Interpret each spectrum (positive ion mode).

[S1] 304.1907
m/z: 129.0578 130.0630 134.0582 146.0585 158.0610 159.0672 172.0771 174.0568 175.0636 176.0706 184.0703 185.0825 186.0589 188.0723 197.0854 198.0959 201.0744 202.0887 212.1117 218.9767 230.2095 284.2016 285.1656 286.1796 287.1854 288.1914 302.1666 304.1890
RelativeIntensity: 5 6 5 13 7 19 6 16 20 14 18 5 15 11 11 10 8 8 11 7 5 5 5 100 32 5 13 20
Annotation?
Mass differences fit H2O to 286.1796. Best ion formula, uncertain: C18H26NO3+. (p = 0.82). Elutes at 244 s.

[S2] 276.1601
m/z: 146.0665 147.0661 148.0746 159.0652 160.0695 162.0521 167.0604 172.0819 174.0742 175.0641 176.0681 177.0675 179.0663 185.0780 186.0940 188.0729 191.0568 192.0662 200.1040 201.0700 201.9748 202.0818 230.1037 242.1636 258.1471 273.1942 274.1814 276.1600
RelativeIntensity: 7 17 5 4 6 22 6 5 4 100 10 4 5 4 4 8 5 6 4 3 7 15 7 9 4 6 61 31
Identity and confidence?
Best ion formula, uncertain: C16H22NO3+. This scan alone may not settle the call. (p = 0.80). Elutes at 236 s.
Ranked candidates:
- 2-heptyl-1,3-dihydroxyquinolin-4-one, CCCCCCCc1c(O)c(=O)c2ccccc2n1O as [M+H]+ (0.10)
- 1-hydroxy-2-(7-hydroxyheptyl)quinolin-1-ium-4-ol, OCCCCCCCc1cc(O)c2ccccc2[n+]1O as [M+H]+ (0.08)
- 3-hydroxy-2-(7-hydroxyheptyl)-1H-quinolin-4-one, OCCCCCCCc1nc2ccccc2c(O)c1O as [M+H]+ (in silico) (0.08)
- something else (0.74)

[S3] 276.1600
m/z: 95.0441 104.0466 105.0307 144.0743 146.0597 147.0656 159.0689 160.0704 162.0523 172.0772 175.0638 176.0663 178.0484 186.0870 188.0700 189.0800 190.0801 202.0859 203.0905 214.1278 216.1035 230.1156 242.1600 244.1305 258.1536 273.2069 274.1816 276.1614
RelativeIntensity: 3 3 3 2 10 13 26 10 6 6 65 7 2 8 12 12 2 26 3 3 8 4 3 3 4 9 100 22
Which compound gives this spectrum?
Likely formula C16H21NO3 ([M+H]+, ion C16H22NO3+). Class: Quinolines and derivatives. (p = 0.88). Elutes at 253 s.
Ranked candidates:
- 2-heptyl-1,3-dihydroxyquinolin-4-one, CCCCCCCc1c(O)c(=O)c2ccccc2n1O as [M+H]+ (0.14)
- 1-hydroxy-2-(7-hydroxyheptyl)quinolin-1-ium-4-ol, OCCCCCCCc1cc(O)c2ccccc2[n+]1O as [M+H]+ (0.11)
- 3-hydroxy-2-(7-hydroxyheptyl)-1H-quinolin-4-one, OCCCCCCCc1nc2ccccc2c(O)c1O as [M+H]+ (in silico) (0.11)
- something else (0.64)

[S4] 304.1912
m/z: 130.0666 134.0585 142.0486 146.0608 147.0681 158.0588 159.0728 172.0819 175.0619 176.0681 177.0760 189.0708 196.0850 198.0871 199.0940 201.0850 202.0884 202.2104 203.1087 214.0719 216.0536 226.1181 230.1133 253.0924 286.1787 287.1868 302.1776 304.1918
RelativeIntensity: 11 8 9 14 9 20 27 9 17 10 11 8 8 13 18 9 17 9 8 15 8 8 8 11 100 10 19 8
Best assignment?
Mass differences fit H2O to 286.1787. Best ion formula, uncertain: C18H26NO3+. (p = 0.59). Elutes at 236 s.

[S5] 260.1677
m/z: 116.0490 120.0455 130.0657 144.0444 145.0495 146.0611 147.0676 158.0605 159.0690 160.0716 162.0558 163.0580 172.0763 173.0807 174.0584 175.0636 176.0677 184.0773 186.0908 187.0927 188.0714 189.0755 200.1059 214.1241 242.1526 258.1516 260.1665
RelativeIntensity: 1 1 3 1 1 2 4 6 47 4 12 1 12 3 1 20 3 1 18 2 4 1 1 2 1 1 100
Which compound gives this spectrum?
Probably not a sample metabolite as such: calcium adduct ion, CaC15H26N+. (p = 0.70). Elutes at 244 s.

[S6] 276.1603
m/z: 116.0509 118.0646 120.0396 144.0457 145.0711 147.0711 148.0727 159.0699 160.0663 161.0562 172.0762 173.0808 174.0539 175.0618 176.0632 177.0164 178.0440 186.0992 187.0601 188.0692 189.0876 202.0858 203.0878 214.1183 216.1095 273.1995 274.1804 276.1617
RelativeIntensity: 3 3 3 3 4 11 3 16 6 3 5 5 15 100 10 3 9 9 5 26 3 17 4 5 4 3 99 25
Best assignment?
Likely formula C16H21NO3 ([M+H]+, ion C16H22NO3+). Class: Quinolines and derivatives. This scan alone may not settle the call. (p = 0.81). Elutes at 249 s.
Ranked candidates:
- 2-heptyl-1,3-dihydroxyquinolin-4-one, CCCCCCCc1c(O)c(=O)c2ccccc2n1O as [M+H]+ (0.11)
- 1-hydroxy-2-(7-hydroxyheptyl)quinolin-1-ium-4-ol, OCCCCCCCc1cc(O)c2ccccc2[n+]1O as [M+H]+ (0.09)
- 3-hydroxy-2-(7-hydroxyheptyl)-1H-quinolin-4-one, OCCCCCCCc1nc2ccccc2c(O)c1O as [M+H]+ (in silico) (0.09)
- something else (0.71)

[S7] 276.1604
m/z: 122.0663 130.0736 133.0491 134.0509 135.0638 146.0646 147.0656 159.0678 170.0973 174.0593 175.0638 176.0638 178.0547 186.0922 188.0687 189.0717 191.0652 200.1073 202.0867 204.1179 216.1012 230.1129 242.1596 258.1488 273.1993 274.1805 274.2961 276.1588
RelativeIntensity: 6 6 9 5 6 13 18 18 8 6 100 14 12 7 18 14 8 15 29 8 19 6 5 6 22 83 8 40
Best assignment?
Likely formula C16H21NO3 ([M+H]+, ion C16H22NO3+). Class: Quinolines and derivatives. (p = 0.83). Elutes at 238 s.
Ranked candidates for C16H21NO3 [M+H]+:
- 3-hydroxy-2-(7-hydroxyheptyl)-1H-quinolin-4-one, OCCCCCCCc1nc2ccccc2c(O)c1O (in silico) (0.11)
- CCCC(O)CCCc1nc2ccccc2c(O)c1O (in silico) (0.03)
- something else (0.86)

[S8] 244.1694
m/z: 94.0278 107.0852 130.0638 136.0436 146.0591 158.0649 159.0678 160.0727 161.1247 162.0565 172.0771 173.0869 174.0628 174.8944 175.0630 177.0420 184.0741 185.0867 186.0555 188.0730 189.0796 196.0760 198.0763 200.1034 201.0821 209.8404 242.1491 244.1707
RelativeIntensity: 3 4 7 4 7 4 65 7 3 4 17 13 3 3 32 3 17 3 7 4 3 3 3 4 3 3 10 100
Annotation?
Likely HHQ, CCCCCCCc1cc(=O)c2ccccc2[nH]1 (C16H21NO, [M+H]+). Class: Quinolines and derivatives. (p = 0.87). Elutes at 230 s.
Ranked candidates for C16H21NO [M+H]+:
- HHQ, CCCCCCCc1cc(=O)c2ccccc2[nH]1 (0.87)
- something else (0.13)

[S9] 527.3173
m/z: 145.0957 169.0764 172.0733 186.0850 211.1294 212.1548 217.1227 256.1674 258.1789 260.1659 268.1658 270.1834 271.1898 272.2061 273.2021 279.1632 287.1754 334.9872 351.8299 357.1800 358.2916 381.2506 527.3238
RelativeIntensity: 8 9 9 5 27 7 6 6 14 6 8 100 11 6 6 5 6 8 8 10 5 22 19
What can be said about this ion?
[M+Na]+ of C26H48O9; a weak lead is Rha-C10-C10, CCCCCCCC(CC(=O)O)OC(=O)CC(CCCCCCC)OC1OC(C)C(O)C(O)C1O or something close to it. This scan alone may not settle the call. (p = 0.63). Elutes at 257 s.
Ranked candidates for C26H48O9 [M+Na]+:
- Rha-C10-C10, CCCCCCCC(CC(=O)O)OC(=O)CC(CCCCCCC)OC1OC(C)C(O)C(O)C1O (0.33)
- something else (0.67)

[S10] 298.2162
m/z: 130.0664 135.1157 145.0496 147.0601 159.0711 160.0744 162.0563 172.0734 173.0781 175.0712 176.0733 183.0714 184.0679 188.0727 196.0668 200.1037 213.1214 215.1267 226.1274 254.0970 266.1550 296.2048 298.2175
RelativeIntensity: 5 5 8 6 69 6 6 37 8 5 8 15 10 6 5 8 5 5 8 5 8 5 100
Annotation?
Best ion formula, uncertain: C20H28NO+. Much of the strong signal is not assigned to this ion. Elutes at 257 s.

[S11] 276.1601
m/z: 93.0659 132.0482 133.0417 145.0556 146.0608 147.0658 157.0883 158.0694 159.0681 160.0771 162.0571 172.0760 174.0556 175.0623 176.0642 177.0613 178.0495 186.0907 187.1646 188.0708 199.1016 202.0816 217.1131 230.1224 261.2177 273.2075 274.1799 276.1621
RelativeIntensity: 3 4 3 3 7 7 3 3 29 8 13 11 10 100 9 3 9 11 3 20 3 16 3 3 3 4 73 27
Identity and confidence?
Likely formula C16H21NO3 ([M+H]+, ion C16H22NO3+). Class: Quinolines and derivatives. This scan alone may not settle the call. (p = 0.84). Elutes at 251 s.
Ranked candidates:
- 2-heptyl-1,3-dihydroxyquinolin-4-one, CCCCCCCc1c(O)c(=O)c2ccccc2n1O as [M+H]+ (0.13)
- 1-hydroxy-2-(7-hydroxyheptyl)quinolin-1-ium-4-ol, OCCCCCCCc1cc(O)c2ccccc2[n+]1O as [M+H]+ (0.10)
- 3-hydroxy-2-(7-hydroxyheptyl)-1H-quinolin-4-one, OCCCCCCCc1nc2ccccc2c(O)c1O as [M+H]+ (in silico) (0.09)
- something else (0.68)

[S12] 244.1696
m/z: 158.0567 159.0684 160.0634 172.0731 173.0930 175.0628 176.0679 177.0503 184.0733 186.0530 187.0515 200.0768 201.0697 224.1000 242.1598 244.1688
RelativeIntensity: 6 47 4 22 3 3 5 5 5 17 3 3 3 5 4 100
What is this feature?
Best ion formula, uncertain: C16H22NO+. This scan alone may not settle the call. Elutes at 243 s.

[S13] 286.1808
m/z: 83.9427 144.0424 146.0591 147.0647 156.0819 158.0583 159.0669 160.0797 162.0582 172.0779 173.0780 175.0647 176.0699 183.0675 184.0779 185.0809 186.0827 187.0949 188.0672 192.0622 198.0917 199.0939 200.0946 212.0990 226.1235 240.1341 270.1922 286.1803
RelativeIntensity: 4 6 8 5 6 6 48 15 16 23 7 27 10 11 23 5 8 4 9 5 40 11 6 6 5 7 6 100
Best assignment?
[M+H]+ of C18H23NO2; best candidate, uncertain: 1-hydroxy-2-(non-1-en-1-yl)quinolin-4-one, CCCCCCCC=Cc1cc(=O)c2ccccc2n1O. (p = 0.57). Elutes at 240 s.
Ranked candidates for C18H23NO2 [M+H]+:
- 1-hydroxy-2-(non-1-en-1-yl)quinolin-4-one, CCCCCCCC=Cc1cc(=O)c2ccccc2n1O (0.57)
- CCCCCC=CCc1c(C)c(O)c2ccccc2[n+]1[O-] (0.14)
- something else (0.29)

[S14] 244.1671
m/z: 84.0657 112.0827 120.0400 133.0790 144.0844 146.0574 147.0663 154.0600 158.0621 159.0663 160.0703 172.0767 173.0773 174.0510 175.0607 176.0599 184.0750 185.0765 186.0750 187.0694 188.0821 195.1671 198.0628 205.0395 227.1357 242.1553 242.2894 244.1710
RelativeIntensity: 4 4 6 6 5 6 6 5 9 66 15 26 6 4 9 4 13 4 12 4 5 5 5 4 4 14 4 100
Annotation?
Likely formula C16H21NO ([M+H]+, ion C16H22NO+). (p = 0.85). Elutes at 223 s.
Ranked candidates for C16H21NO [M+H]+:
- HHQ, CCCCCCCc1cc(=O)c2ccccc2[nH]1 (0.13)
- something else (0.87)

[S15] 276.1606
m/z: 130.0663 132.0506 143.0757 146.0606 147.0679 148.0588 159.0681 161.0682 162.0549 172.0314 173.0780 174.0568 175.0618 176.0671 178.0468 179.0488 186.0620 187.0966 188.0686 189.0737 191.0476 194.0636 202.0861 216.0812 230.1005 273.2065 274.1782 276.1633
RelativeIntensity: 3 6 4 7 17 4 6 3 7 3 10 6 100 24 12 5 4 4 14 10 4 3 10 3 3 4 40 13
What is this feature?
Likely formula C16H21NO3 ([M+H]+, ion C16H22NO3+). This scan alone may not settle the call. (p = 0.72). Elutes at 245 s.
Ranked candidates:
- 2-heptyl-1,3-dihydroxyquinolin-4-one, CCCCCCCc1c(O)c(=O)c2ccccc2n1O as [M+H]+ (0.10)
- 1-hydroxy-2-(7-hydroxyheptyl)quinolin-1-ium-4-ol, OCCCCCCCc1cc(O)c2ccccc2[n+]1O as [M+H]+ (0.08)
- 3-hydroxy-2-(7-hydroxyheptyl)-1H-quinolin-4-one, OCCCCCCCc1nc2ccccc2c(O)c1O as [M+H]+ (in silico) (0.08)
- something else (0.74)

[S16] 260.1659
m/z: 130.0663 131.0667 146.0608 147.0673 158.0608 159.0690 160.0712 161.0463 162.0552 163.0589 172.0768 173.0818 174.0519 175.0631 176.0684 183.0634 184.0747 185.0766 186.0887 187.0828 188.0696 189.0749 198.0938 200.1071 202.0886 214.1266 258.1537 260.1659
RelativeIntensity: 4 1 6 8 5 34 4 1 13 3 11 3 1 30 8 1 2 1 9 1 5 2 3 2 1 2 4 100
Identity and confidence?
Probably not a sample metabolite as such: calcium adduct ion, CaC15H26N+. (p = 0.70). Elutes at 223 s.

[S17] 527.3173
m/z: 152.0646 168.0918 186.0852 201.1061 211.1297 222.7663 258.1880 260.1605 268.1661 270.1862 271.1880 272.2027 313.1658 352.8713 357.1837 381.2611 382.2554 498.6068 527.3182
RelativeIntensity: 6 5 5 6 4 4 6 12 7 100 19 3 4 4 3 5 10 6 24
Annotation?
Best ion formula, uncertain: C26H48NaO9+. Much of the strong signal is not assigned to this ion. Elutes at 253 s.

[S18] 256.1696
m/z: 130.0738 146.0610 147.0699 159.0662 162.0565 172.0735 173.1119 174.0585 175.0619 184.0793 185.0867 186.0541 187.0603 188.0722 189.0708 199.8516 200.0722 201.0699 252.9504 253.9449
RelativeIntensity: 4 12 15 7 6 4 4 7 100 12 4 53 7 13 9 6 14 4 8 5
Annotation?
Best ion formula, uncertain: C17H22NO+. This scan alone may not settle the call. Much of the strong signal is not assigned to this ion. Elutes at 253 s.

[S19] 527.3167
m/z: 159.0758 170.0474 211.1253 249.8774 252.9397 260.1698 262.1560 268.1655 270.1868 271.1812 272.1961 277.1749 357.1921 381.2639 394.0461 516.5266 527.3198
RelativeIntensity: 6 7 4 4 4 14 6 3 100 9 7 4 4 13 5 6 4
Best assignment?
Best ion formula, uncertain: C26H48NaO9+. Much of the strong signal is not assigned to this ion. Elutes at 251 s.

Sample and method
Organism: Pseudomonas aeruginosa
Mass spectrometer: microTOF LC
Study design: A full P. aeruginosa PA14 transposon mutant library was grown in plates and extracted with ethyl acetate/methanol. Extracts were analyzed by LC-MS/MS to link individual gene disruptions to changes in metabolite production.
Preparation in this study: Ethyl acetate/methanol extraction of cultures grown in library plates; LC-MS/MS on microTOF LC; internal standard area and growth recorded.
Strain: PA14
Extract: ethyl acetate/methanol
Genotype: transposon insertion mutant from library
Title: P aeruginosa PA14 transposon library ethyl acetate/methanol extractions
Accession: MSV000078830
